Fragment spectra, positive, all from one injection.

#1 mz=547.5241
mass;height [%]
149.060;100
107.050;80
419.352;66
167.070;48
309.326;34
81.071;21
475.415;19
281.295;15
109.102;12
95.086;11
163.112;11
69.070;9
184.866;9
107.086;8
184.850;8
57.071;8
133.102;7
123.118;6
By mass alone: 163.112 C11H15O+, 133.102 C10H13+, 123.118 C9H15+, 109.102 C8H13+, 107.086 C8H11+, 107.050 C7H7O+, 95.086 C7H11+, 81.071 C6H9+, 69.070 C5H9+. tR 26.4 min.

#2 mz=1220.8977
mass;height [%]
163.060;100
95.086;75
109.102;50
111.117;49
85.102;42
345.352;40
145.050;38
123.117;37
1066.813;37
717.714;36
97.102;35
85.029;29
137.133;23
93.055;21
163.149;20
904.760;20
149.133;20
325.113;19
By mass alone: 163.149 C12H19+, 149.133 C11H17+, 137.133 C10H17+, 123.117 C9H15+, 111.117 C8H15+, 109.102 C8H13+, 97.102 C7H13+, 95.086 C7H11+, 93.055 C3H9O3+, 85.102 C6H13+, 85.029 C4H5O2+. tR 26.3 min.

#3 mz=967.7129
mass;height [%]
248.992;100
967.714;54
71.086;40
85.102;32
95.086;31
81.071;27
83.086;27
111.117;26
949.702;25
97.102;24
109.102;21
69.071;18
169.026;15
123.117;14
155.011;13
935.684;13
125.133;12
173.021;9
By mass alone: 125.133 C9H17+, 123.117 C9H15+, 111.117 C8H15+, 109.102 C8H13+, 97.102 C7H13+, 95.086 C7H11+, 85.102 C6H13+, 83.086 C6H11+, 81.071 C6H9+. tR 26.2 min.

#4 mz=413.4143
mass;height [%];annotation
413.414;100;C30H53+ precursor
95.086;21;C7H11+
109.102;18;C8H13+
233.227;17;C17H29+ loss of C13H24
149.133;16;C11H17+
81.071;16;C6H9+
123.117;14;C9H15+
137.133;11;C10H17+
83.086;10;C6H11+
163.148;9;C12H19+
69.071;9;C5H9+
97.102;8;C7H13+
135.117;8;C10H15+
111.117;8;C8H15+
219.211;7;C16H27+ loss of C14H26
231.210;7;
287.274;6;C21H35+ loss of C9H18
57.071;6;C4H9+
Ion formula probably C30H53+. Estimated probability 0.59. tR 26.2 min.

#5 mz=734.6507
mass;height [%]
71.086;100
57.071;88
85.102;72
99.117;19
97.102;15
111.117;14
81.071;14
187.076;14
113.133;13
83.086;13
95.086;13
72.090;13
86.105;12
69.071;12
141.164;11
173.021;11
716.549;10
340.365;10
Likely formula C43H89O6P ([M+H]+, ion C43H90O6P+). What was isolated is the M+1 isotope of that ion. Estimated probability 0.81. tR 26.1 min.

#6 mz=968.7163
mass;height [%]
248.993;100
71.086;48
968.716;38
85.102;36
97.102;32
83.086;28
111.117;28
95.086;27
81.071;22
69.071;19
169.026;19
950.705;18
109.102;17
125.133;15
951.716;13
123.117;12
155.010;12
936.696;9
By mass alone: 125.133 C9H17+, 123.117 C9H15+, 111.117 C8H15+, 109.102 C8H13+, 97.102 C7H13+, 95.086 C7H11+, 85.102 C6H13+, 83.086 C6H11+, 81.071 C6H9+. tR 26.2 min.

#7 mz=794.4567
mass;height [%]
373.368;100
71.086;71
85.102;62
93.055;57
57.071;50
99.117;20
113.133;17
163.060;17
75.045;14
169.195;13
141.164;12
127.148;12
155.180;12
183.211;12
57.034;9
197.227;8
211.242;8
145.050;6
By mass alone: 155.180 C11H23+, 145.050 C6H9O4+, 141.164 C10H21+, 127.148 C9H19+, 113.133 C8H17+, 99.117 C7H15+, 93.055 C3H9O3+, 85.102 C6H13+, 75.045 C3H7O2+, 71.086 C5H11+. tR 26.1 min.

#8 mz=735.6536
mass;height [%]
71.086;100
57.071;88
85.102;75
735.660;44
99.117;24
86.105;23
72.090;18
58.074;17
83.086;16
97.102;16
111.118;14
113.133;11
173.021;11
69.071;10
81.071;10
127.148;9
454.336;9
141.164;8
By mass alone: 141.164 C10H21+, 113.133 C8H17+, 111.118 C8H15+, 99.117 C7H15+, 97.102 C7H13+, 85.102 C6H13+, 83.086 C6H11+, 81.071 C6H9+, 71.086 C5H11+, 69.071 C5H9+. tR 26.2 min.

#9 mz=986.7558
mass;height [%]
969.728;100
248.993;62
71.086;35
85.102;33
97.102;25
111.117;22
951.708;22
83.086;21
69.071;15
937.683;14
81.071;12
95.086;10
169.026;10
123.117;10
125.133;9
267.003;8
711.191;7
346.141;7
By mass alone: 125.133 C9H17+, 111.117 C8H15+, 97.102 C7H13+, 95.086 C7H11+, 83.086 C6H11+, 81.071 C6H9+, 71.086 C5H11+, 69.071 C5H9+. tR 26.1 min.

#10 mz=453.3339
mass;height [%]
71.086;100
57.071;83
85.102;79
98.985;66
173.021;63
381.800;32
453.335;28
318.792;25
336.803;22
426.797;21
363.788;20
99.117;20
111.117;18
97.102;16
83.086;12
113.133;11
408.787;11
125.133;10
By mass alone: 125.133 C9H17+, 113.133 C8H17+, 111.117 C8H15+, 99.117 C7H15+, 97.102 C7H13+, 85.102 C6H13+, 83.086 C6H11+, 71.086 C5H11+. tR 26.3 min.

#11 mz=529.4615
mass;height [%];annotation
529.462;100;C35H61O3+ precursor
161.096;36;C11H13O+
219.175;34;C15H23O+
235.169;31;
203.107;21;
487.452;18;C33H59O2+ loss of C2H2O
57.071;17;C4H9+
217.158;12;
259.170;12;C17H23O2+
149.060;11;C9H9O2+
71.086;10;C5H11+
185.022;7;
185.039;6;
417.332;5;
221.118;5;C13H17O3+
167.071;5;C9H11O3+
85.102;4;C6H13+
231.174;4;
Ion formula probably C35H61O3+. Estimated probability 0.69. tR 26.4 min.
Candidates, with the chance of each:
  CCCCCCCCCCCCCCCCCCOC(=O)CC(O)c1cc(C(C)(C)C)c(O)c(C(C)(C)C)c1 as [M+H-H2O]+ 30%
  CCCCCCCCCCCCCCCCCCOC(=O)C=Cc1cc(C(C)(C)C)c(O)c(C(C)(C)C)c1 as [M+H]+ 12%
  something else 58%

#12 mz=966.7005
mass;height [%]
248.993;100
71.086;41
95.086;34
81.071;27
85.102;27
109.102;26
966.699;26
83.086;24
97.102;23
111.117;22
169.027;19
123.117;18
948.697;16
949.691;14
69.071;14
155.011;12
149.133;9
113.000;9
By mass alone: 149.133 C11H17+, 123.117 C9H15+, 111.117 C8H15+, 109.102 C8H13+, 97.102 C7H13+, 95.086 C7H11+, 85.102 C6H13+, 83.086 C6H11+, 81.071 C6H9+, 71.086 C5H11+, 69.071 C5H9+. tR 26.4 min.

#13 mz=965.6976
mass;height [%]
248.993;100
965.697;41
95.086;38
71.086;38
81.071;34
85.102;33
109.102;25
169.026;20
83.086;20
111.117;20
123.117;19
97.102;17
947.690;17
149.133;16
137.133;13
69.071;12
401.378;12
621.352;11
Neutral losses: H2O to 947.690. By mass alone: 137.133 C10H17+, 123.117 C9H15+, 111.117 C8H15+, 109.102 C8H13+, 97.102 C7H13+, 95.086 C7H11+, 85.102 C6H13+, 83.086 C6H11+, 81.071 C6H9+, 71.086 C5H11+, 69.071 C5H9+. tR 26.4 min.

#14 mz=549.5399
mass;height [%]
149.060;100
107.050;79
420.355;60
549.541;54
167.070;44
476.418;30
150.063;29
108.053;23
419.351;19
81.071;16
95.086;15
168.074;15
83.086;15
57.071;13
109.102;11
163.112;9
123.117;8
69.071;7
By mass alone: 123.117 C9H15+, 109.102 C8H13+, 107.050 C7H7O+, 95.086 C7H11+, 83.086 C6H11+, 81.071 C6H9+, 69.071 C5H9+. tR 26.2 min.

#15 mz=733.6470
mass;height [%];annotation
71.086;100;C5H11+
57.071;79;C4H9+
85.102;78;C6H13+
187.076;37;
81.071;28;C6H9+
733.646;27;C43H90O6P+ precursor
95.086;25;C7H11+
109.102;25;C8H13+
715.545;23;
83.086;22;C6H11+
97.102;20;C7H13+
121.102;19;C9H13+
69.071;18;C5H9+
339.362;18;
149.133;18;C11H17+
123.117;18;C9H15+
111.117;18;C8H15+
99.117;17;C7H15+
Likely formula C43H89O6P ([M+H]+, ion C43H90O6P+). Estimated probability 0.89. tR 26.1 min.
Candidates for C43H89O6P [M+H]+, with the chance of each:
  2,3-bis-O-phytanyl-glycerol 1-phosphate, CC(C)CCCC(C)CCCC(C)CCCC(C)CCOCC(COP(=O)(O)O)OCCC(C)CCCC(C)CCCC(C)CCCC(C)C 30%
  something else 70%

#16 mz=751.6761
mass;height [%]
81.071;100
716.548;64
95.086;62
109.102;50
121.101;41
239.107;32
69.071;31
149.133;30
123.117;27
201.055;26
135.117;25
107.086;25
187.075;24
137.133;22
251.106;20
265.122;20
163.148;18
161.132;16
By mass alone: 135.117 C10H15+, 123.117 C9H15+, 121.101 C9H13+, 109.102 C8H13+, 107.086 C8H11+, 95.086 C7H11+, 81.071 C6H9+. tR 26.2 min.

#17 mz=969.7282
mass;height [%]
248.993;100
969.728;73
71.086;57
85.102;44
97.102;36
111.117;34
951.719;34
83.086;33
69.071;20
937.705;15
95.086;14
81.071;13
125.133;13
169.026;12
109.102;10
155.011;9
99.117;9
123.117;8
Neutral losses: H2O to 951.719, CH4O to 937.705. By mass alone: 125.133 C9H17+, 123.117 C9H15+, 111.117 C8H15+, 109.102 C8H13+, 99.117 C7H15+, 97.102 C7H13+, 95.086 C7H11+, 85.102 C6H13+, 83.086 C6H11+, 81.071 C6H9+, 71.086 C5H11+. tR 26.2 min.

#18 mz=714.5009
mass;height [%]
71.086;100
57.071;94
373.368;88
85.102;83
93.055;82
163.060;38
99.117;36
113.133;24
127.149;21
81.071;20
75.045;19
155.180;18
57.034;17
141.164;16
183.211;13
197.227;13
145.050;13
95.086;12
By mass alone: 155.180 C11H23+, 141.164 C10H21+, 127.149 C9H19+, 113.133 C8H17+, 99.117 C7H15+, 95.086 C7H11+, 93.055 C3H9O3+, 85.102 C6H13+, 81.071 C6H9+, 75.045 C3H7O2+, 71.086 C5H11+. tR 26.2 min.

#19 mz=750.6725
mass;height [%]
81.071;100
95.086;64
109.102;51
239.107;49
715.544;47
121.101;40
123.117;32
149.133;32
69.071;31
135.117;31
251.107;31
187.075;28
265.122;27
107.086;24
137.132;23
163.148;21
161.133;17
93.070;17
Formula candidates: C45H88N3O5+ 0.39. By mass alone: 123.117 C9H15+, 121.101 C9H13+, 109.102 C8H13+, 107.086 C8H11+, 95.086 C7H11+, 93.070 C7H9+, 81.071 C6H9+, 69.071 C5H9+. tR 26.2 min.

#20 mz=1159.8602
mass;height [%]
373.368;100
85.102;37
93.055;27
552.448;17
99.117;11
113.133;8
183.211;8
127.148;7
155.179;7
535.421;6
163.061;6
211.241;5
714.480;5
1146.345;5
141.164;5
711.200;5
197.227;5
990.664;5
By mass alone: 163.061 C6H11O5+, 113.133 C8H17+, 99.117 C7H15+, 93.055 C3H9O3+, 85.102 C6H13+. tR 26.1 min.

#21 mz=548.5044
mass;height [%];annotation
149.060;100;C9H9O2+
107.050;84;C7H7O+
419.352;58;
167.071;43;C9H11O3+
475.415;24;
163.112;11;C11H15O+
205.123;6;C13H17O2+
57.071;6;C4H9+
71.086;4;C5H11+
85.102;4;
219.175;3;
Likely Irganox 1076, CCCCCCCCCCCCCCCCCCOC(=O)CCc1cc(C(C)(C)C)c(O)c(C(C)(C)C)c1 or a close isomer (C35H62O3, [M+NH4]+). Estimated probability 0.73. tR 26.3 min.
Candidates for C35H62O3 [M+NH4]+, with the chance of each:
  Irganox 1076, CCCCCCCCCCCCCCCCCCOC(=O)CCc1cc(C(C)(C)C)c(O)c(C(C)(C)C)c1 73%
  octadecyl 3-(2,3-ditert-butyl-4-hydroxyphenyl)propanoate, CCCCCCCCCCCCCCCCCCOC(=O)CCc1ccc(O)c(C(C)(C)C)c1C(C)(C)C 5%
  something else 22%

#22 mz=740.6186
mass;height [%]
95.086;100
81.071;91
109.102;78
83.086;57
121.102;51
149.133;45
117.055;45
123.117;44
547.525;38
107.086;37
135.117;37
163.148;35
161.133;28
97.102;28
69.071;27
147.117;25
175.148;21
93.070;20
By mass alone: 149.133 C11H17+, 135.117 C10H15+, 123.117 C9H15+, 121.102 C9H13+, 117.055 C5H9O3+, 109.102 C8H13+, 107.086 C8H11+, 97.102 C7H13+, 95.086 C7H11+, 93.070 C7H9+, 83.086 C6H11+, 81.071 C6H9+. tR 26.3 min.

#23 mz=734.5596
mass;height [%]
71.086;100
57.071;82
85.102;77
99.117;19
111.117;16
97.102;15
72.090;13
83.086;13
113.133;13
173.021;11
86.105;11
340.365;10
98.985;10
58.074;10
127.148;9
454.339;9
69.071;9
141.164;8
Ion formula probably C51H73O3+. What was isolated is the M+1 isotope of that ion. Estimated probability 0.52. tR 26.2 min.

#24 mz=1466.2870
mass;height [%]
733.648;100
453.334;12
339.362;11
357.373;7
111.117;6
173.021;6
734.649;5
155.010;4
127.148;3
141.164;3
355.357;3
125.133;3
Ion formula probably C86H179O12P2+. Another ion of the same compound would help confirm this. Some main peaks are unassigned, so the spectrum may be mixed. tR 26.3 min.

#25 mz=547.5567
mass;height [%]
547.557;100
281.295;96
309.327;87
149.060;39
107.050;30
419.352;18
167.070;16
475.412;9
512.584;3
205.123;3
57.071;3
Ion formula probably C36H71N2O+. tR 26.1 min.

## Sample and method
Species: Halapricum desulfurican
Instrument: Q Exactive
Material: archaeal cells, intact polar lipids
Strain: HSR12-1
Dataset: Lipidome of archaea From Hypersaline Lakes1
